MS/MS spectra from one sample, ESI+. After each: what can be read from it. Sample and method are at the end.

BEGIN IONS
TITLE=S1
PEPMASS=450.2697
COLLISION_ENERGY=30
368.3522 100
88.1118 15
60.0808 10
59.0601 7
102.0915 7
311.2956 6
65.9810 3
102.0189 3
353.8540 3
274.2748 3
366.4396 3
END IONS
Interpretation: Low-mass fragments fit 102.0915 C5H12NO+, 88.1118 C5H14N+, 60.0808 C3H10N+, 59.0601 C2H7N2+. The spectrum may be mixed. Elutes at 1026 s.

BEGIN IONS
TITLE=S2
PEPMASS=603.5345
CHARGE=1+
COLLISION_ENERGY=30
603.5337 100 C39H71O4+ precursor
95.0853 52 C7H11+
81.0697 34 C6H9+
83.0854 33 C6H11+
109.1010 30 C8H13+
97.1010 25 C7H13+
265.2517 23 C18H33O+
69.0695 22 C5H9+
135.1166 20 C10H15+
121.1006 19 C9H13+
67.0542 14 C5H7+
149.1328 12 C11H17+
111.1165 12 C8H15+
123.1168 12 C9H15+
107.0854 9 C8H11+
151.1479 7 C11H19+
85.1010 7 C6H13+
247.2416 5 C18H31+
END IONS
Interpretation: Ion formula probably C39H71O4+. Confidence 0.81. Elutes at 1028 s.

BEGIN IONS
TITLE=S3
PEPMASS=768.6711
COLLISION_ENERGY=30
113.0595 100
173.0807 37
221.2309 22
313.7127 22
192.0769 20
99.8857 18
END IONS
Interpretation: Low-mass fragments fit 173.0807 C8H13O4+, 113.0595 C6H9O2+. Elutes at 1034 s.

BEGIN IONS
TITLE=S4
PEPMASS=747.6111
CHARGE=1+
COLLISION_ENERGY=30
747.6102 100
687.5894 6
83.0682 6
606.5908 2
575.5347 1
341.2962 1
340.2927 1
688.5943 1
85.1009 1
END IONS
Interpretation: Ion formula probably C42H85NO7P+. The selected precursor is its M+1 isotope peak. Elutes at 1035 s.

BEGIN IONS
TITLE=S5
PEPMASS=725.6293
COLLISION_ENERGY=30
113.0595 100 C6H9O2+
102.1276 89
173.0804 36 C8H13O4+
83.0491 31 C5H7O+
95.0492 12 C6H7O+
85.0650 10 C5H9O+
263.8468 6
378.9081 6
179.8792 6
END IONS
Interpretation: Ion formula probably C44H85O7+. This ion alone may not settle the call. Confidence 0.75. The spectrum may be mixed. Elutes at 1035 s.

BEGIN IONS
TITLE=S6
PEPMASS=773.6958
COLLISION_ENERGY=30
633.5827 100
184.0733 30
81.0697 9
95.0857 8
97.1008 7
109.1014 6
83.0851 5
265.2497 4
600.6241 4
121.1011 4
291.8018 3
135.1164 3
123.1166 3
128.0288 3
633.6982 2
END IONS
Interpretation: Low-mass fragments fit 109.1014 C8H13+, 97.1008 C7H13+, 95.0857 C7H11+, 83.0851 C6H11+, 81.0697 C6H9+. Elutes at 1036 s.

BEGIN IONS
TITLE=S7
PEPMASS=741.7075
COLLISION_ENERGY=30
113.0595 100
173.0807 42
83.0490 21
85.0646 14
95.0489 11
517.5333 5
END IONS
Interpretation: Low-mass fragments fit 173.0807 C8H13O4+, 113.0595 C6H9O2+, 95.0489 C6H7O+, 85.0646 C5H9O+, 83.0490 C5H7O+. Elutes at 1036 s.

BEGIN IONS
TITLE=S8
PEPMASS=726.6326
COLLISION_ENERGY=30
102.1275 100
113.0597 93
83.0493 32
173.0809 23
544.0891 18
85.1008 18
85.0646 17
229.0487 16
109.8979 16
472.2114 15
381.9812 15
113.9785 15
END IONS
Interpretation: Low-mass fragments fit 173.0809 C8H13O4+, 113.0597 C6H9O2+, 102.1275 C6H16N+, 85.1008 C6H13+, 85.0646 C5H9O+, 83.0493 C5H7O+. The spectrum may be mixed. Elutes at 1036 s.

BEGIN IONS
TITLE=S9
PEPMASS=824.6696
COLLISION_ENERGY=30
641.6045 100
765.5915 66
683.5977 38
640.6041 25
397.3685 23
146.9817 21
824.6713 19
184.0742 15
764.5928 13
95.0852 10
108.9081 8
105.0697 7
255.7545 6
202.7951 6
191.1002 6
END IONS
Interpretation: Ion formula probably C46H93N2NaO6P+. The selected precursor is its M+1 isotope peak. The spectrum may be mixed. Elutes at 1041 s.

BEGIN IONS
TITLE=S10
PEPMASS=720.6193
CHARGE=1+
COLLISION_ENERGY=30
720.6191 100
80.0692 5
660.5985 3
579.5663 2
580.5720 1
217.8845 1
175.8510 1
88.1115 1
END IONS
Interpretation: Losses from the precursor: C2H4O2 to 660.5985. Low-mass fragments fit 88.1115 C5H14N+. Elutes at 1041 s.

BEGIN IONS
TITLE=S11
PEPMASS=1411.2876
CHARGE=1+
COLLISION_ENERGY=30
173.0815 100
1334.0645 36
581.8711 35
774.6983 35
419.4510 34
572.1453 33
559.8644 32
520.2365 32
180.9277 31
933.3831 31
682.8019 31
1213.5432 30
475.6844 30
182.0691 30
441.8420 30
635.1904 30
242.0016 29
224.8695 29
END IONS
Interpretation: Low-mass fragments fit 173.0815 C9H9N4+. Elutes at 1042 s.

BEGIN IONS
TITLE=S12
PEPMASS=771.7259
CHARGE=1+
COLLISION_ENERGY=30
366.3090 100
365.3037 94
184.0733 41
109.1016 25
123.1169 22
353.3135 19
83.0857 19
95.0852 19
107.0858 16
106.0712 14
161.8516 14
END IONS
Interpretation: Low-mass fragments fit 123.1169 C9H15+, 95.0852 C7H11+, 83.0857 C6H11+. The spectrum may be mixed. Elutes at 1044 s.

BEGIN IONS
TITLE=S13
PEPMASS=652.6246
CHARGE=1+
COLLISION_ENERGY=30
250.2534 100 C17H32N+
111.0438 26 C6H7O2+
88.1122 23 C5H14N+
238.2526 16 C16H32N+
81.0338 15 C5H5O+
243.0276 12
183.9221 12
268.2633 11 C17H34NO+
END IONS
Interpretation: C41H82NO4+; most likely C41H81NO4 as [M+H]+. No structure assigned. Confidence 0.71. Elutes at 1045 s.

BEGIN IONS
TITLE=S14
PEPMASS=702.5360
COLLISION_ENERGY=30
133.0857 100 C6H13O3+
89.0594 41 C4H9O2+
308.7578 18
74.9846 15
END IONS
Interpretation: C35H76NO12+; most likely C35H72O12 as [M+NH4]+. No structure assigned. Confidence 0.72. Elutes at 1047 s.

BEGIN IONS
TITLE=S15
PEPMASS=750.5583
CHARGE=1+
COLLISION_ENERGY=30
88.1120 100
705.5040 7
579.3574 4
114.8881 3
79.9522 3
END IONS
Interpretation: Low-mass fragments fit 88.1120 C5H14N+. Ranked ion formulas (unconfirmed): C47H77NO4P+ (67% of fragment height). Elutes at 1051 s.

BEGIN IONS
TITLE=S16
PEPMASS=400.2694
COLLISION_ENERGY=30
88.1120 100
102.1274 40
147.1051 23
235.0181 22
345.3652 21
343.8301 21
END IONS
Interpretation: Low-mass fragments fit 102.1274 C6H16N+, 88.1120 C5H14N+. Ranked ion formulas (unconfirmed): C21H38NO6+ (47% of fragment height). The spectrum may be mixed. Elutes at 1058 s.

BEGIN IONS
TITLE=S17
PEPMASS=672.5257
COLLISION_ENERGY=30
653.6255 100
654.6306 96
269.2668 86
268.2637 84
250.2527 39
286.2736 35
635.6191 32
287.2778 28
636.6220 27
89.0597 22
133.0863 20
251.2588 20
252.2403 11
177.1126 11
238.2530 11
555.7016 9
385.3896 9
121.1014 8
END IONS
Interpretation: Low-mass fragments fit 121.1014 C9H13+, 89.0597 C4H9O2+. Often a marker: 89.0597 (polyethylene glycol unit); isomers are possible. The spectrum may be mixed. Elutes at 1061 s.

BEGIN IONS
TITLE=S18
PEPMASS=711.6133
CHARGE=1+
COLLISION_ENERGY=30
113.0594 100 C6H9O2+
173.0807 29 C8H13O4+
83.0495 23 C5H7O+
487.3374 20
165.0905 18 C10H13O2+
END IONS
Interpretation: Ion formula probably C43H83O7+. This ion alone may not settle the call. Confidence 0.77. Elutes at 1063 s.

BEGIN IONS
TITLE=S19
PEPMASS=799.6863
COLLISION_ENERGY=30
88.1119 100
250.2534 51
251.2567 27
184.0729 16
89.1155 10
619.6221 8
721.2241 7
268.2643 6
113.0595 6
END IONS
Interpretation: Probably HexCer 41:1;O2, C47H91NO8, as [M+H]+. The selected precursor is its M+1 isotope peak. Confidence 0.89. The spectrum may be mixed. Elutes at 1064 s.

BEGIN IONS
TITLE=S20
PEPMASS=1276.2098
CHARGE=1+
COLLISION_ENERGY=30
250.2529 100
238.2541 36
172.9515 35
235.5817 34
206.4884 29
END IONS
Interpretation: Ion formula probably C80H159N2O8+. This ion alone may not settle the call. Elutes at 1069 s.

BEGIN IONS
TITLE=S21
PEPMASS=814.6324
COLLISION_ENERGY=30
184.0733 100 C5H15NO4P+
673.6090 12
86.0967 4
251.2549 3
250.2522 3
88.1121 3
184.0429 2
END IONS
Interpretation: Ion formula probably C46H89NO8P+. Confidence 0.89. Elutes at 1074 s.

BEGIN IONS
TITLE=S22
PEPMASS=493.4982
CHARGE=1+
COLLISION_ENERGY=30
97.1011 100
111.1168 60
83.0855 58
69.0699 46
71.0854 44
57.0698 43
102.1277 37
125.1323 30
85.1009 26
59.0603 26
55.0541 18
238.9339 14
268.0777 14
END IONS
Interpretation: Low-mass fragments fit 125.1323 C9H17+, 111.1168 C8H15+, 102.1277 C6H16N+, 97.1011 C7H13+, 85.1009 C6H13+, 83.0855 C6H11+, 71.0854 C5H11+, 69.0699 C5H9+, 59.0603 C2H7N2+, 57.0698 C4H9+, 55.0541 C4H7+. Elutes at 1075 s.

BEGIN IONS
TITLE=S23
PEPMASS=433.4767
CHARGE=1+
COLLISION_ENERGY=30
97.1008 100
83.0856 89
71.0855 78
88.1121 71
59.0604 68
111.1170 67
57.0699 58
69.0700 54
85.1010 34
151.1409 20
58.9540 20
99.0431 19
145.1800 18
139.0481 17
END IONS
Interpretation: Low-mass fragments fit 111.1170 C8H15+, 97.1008 C7H13+, 88.1121 C5H14N+, 85.1010 C6H13+, 83.0856 C6H11+, 71.0855 C5H11+, 69.0700 C5H9+, 59.0604 C2H7N2+, 57.0699 C4H9+. The spectrum may be mixed. Elutes at 1076 s.

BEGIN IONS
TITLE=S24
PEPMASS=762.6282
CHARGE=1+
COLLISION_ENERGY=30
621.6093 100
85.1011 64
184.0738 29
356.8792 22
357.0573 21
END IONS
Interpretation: Ion formula probably C43H87NO7P+. The selected precursor is its M+2 isotope peak. Confidence 0.70. Elutes at 1077 s.

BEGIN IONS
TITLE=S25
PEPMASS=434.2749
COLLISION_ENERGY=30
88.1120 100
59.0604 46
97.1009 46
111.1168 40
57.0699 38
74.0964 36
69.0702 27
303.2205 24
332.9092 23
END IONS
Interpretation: Low-mass fragments fit 111.1168 C8H15+, 97.1009 C7H13+, 88.1120 C5H14N+, 74.0964 C4H12N+, 59.0604 C2H7N2+, 57.0699 C4H9+. The spectrum may be mixed. Elutes at 1077 s.

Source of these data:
Sample origin: Caenorhabditis elegans
Mass spectrometer: Thermo Orbitrap ID-X Tribrid
This injection: time: day 1 adult; genotype: osm-8(dr170) ptr-23(dr180) double mutant; method: positive mode lipidomics, C18; medium: NGM plates with OP50, 51 mM NaCl; material: whole worms (day 1 adults); chromatography: Reversed phase; Thermo Accucore Vanquish C18+ UHPLC (100 x 2.1mm, 1.5um)
Title: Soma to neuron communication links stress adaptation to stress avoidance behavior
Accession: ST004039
